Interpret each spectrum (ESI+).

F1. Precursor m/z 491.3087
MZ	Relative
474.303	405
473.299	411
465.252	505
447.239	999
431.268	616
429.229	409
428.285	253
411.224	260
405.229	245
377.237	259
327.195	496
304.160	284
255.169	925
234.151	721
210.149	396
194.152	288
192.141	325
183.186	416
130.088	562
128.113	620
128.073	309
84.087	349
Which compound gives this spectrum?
Tentative composition C27H43N2O6+. A better scan would help confirm this. It comes off at 5.1 min.

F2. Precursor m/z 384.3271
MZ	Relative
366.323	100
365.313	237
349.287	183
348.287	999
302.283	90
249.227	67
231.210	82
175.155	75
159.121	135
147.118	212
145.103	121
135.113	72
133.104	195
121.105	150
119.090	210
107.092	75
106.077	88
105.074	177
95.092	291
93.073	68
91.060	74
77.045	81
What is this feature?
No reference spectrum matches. Tentative formulas, best first: C23H46NOS+ 0.12. Low-mass fragments fit 147.118 C11H15+, 145.103 C11H13+. It comes off at 5.1 min.

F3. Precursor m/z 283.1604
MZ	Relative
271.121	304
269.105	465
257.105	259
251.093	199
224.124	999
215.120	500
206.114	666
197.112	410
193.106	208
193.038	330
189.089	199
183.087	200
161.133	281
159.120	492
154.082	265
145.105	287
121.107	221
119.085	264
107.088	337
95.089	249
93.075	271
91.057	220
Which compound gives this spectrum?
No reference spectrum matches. No confident formula. It comes off at 5.1 min.

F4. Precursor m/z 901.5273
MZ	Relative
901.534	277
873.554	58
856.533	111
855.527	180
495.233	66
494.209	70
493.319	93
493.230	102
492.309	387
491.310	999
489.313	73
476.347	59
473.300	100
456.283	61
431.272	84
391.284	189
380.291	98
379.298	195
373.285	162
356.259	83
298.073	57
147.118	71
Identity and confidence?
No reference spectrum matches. No confident formula. Neutral losses: CH2O2 to 855.527. Low-mass fragments fit 147.118 C11H15+. It comes off at 5.1 min.

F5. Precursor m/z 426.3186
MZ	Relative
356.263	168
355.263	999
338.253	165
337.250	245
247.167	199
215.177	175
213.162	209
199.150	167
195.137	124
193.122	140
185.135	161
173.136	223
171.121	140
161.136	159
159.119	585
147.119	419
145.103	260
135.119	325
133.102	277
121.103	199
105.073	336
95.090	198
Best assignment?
The ion is C24H44NO5+. A better scan would help confirm this. Much of the strong signal is not assigned to this ion. It comes off at 5.2 min.

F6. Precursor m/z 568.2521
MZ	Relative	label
488.296	47	C26H43NNaO6+ (SO3 lost)
453.263	47	C23H42NaO5S+
447.241	49
431.231	80
430.223	300
429.221	999	C21H35NO6S+•
429.146	35
424.258	66
355.258	68
345.202	155	C19H30NaO4+
319.177	38
313.117	38
277.160	44
275.178	39
244.143	37
229.120	44	C13H18NaO2+
202.090	47	C9H16NO2S+
177.056	50	C10H9O3+
135.121	44
133.101	45	C10H13+
121.103	40
111.084	44
Which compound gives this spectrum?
Ion C26H43NNaO9S+, likely [M+Na]+ of C26H43NO9S; structure open. Another ion of the same compound would help confirm this. Estimated probability 0.88. It comes off at 5.2 min.

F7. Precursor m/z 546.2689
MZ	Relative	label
544.354	137
543.322	87
527.337	96
467.313	229
466.314	999	C26H44NO6+ (SO3 lost)
408.242	74
407.241	127	C23H35O6+
332.221	76	C20H30NO3+
306.213	118
305.208	618
233.149	85
207.136	82
204.112	103
177.055	160	C10H9O3+
159.081	73	C11H11O+
147.046	136	C6H11O2S+
144.104	78
141.112	82
124.081	96
123.048	461	C4H11O2S+
109.103	103
85.034	140
Which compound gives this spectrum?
Ion C26H44NO9S+, likely [M+H]+ of C26H43NO9S; structure open. A better scan would help confirm this. Estimated probability 0.88. It comes off at 5.2 min.
Structure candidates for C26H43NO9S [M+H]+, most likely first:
  C[N+](C)(C)CC(CC(=O)[O-])OC(=O)CCCCCCCCCCCCc1cc(O)cc(OS(=O)(=O)O)c1 (in silico), p=0.18
  not listed, p=0.82

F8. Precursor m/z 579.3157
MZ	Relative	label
577.352	223
538.258	93
511.262	106
506.327	122	C27H44N3O6+ (C2H3NS lost)
505.332	97
466.255	105	C27H36N3O2S+
465.267	103
447.245	93
393.206	85	C17H33N2O6S+
355.256	86
317.186	159	C18H25N2O3+
290.188	103	C16H24N3O2+
289.190	999	C17H25N2O2+
263.142	200
245.173	108
203.118	90	C12H15N2O+
188.146	106	C10H22NS+
177.056	145
176.109	165
169.132	96
130.051	89	C5H8NO3+
116.072	219
Which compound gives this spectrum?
Tentative composition C29H47N4O6S+. Estimated probability 0.65. It comes off at 5.2 min.
Structure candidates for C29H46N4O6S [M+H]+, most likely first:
  CC(=O)NC(CCc1ccccc1)C(=O)NC(CC(C)C)C(=O)NC(C)C(=O)NC(C=CS(C)(=O)=O)CC(C)C, p=0.31
  not listed, p=0.69

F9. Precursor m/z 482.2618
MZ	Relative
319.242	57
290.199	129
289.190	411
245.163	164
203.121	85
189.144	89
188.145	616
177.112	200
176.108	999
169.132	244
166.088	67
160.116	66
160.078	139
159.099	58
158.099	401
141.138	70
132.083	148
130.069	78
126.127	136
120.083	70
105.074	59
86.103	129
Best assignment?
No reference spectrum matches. No confident formula. Low-mass fragments fit 141.138 C8H17N2+, 126.127 C8H16N+. It comes off at 5.3 min.

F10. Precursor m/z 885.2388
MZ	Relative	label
885.242	999	C40H46NaO21+ precursor
666.346	49
579.153	53
477.177	52
473.207	41	C31H30NaO3+
464.311	51
458.145	41	C20H26O12+•
431.271	70
399.223	43	C17H35O10+
373.267	54
358.284	46
357.274	90
355.259	45	C22H36NaO2+
345.092	60
343.078	70
293.210	60
279.225	82
263.133	43
229.084	52	C12H14NaO3+
180.106	59
177.055	181	C10H9O3+
147.044	65	C9H7O2+
Identity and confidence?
[M+Na]+ of C40H46O21: COc1cc(C=CC(=O)OCC2OC(COC(C)=O)(OC3OC(COC(C)=O)C(OC(C)=O)C(O)C3OC(C)=O)C(OC(=O)C=Cc3ccc(O)c(OC)c3)C2O)ccc1O, or an isomer much like it. A better scan would help confirm this. Estimated probability 0.90. It comes off at 5.3 min.
Structure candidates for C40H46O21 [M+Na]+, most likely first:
  COc1cc(C=CC(=O)OCC2OC(COC(C)=O)(OC3OC(COC(C)=O)C(OC(C)=O)C(O)C3OC(C)=O)C(OC(=O)C=Cc3ccc(O)c(OC)c3)C2O)ccc1O, p=0.16
  COc1cc(C=CC(=O)OCC2OC(COC(C)=O)(OC3OC(COC(C)=O)C(O)C(OC(C)=O)C3OC(C)=O)C(OC(=O)C=Cc3ccc(O)c(OC)c3)C2O)ccc1O, p=0.09
  COc1cc(C=CC(=O)OCC2OC(COC(C)=O)(OC3OC(COC(C)=O)C(OC(C)=O)C(OC(C)=O)C3O)C(OC(=O)C=Cc3ccc(O)c(OC)c3)C2O)ccc1O, p=0.05
  COc1cc(C=CC(=O)OCC2OC(CO)(OC3OC(COC(C)=O)C(OC(C)=O)C(O)C3OC(C)=O)C(OC(=O)C=Cc3ccc(OC(C)=O)c(OC)c3)C2O)ccc1O (in silico), p=0.04
  not listed, p=0.66

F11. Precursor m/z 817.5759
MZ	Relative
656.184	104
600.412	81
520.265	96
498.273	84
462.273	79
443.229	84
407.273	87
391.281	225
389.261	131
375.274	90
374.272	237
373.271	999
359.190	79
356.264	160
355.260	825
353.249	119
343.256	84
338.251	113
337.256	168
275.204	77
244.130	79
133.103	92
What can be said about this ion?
The ion is C48H81O10+. A better scan would help confirm this. It comes off at 5.3 min.

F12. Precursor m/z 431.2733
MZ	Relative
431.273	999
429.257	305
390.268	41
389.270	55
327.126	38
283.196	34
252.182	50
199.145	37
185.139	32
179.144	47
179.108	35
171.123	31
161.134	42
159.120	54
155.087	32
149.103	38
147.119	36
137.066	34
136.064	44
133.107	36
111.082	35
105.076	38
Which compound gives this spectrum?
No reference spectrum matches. No confident formula. Low-mass fragments fit 155.087 C12H11+. It comes off at 5.4 min.

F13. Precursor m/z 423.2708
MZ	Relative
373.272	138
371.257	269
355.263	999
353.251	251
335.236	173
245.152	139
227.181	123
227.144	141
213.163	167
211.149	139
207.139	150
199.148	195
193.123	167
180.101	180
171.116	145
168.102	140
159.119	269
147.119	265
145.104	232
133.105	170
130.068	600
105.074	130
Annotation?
Tentative composition C24H39O6+. A better scan would help confirm this. It comes off at 5.4 min.

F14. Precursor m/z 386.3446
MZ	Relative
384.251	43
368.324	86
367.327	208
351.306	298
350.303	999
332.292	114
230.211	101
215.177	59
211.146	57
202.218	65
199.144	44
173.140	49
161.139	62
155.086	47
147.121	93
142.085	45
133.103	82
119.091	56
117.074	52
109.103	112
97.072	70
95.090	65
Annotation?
Tentative composition C22H45N2O3+. What was isolated is the M+1 isotope of that ion. It comes off at 5.4 min.

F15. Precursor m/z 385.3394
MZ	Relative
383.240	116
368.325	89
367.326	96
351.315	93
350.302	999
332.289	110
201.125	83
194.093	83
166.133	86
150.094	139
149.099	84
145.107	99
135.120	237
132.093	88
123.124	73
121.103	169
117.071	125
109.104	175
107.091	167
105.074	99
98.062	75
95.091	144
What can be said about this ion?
Tentative composition C22H45N2O3+. A better scan would help confirm this. Much of the strong signal is not assigned to this ion. It comes off at 5.4 min.

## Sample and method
Source: Mus musculus
Mass spectrometer: maXis 4G
Run details: time: time point 3; treatment: vehicle; extract: methanol-water (7:3); material: feces
Title: Bile acids gavage experiment
Keywords: bile acids, mice
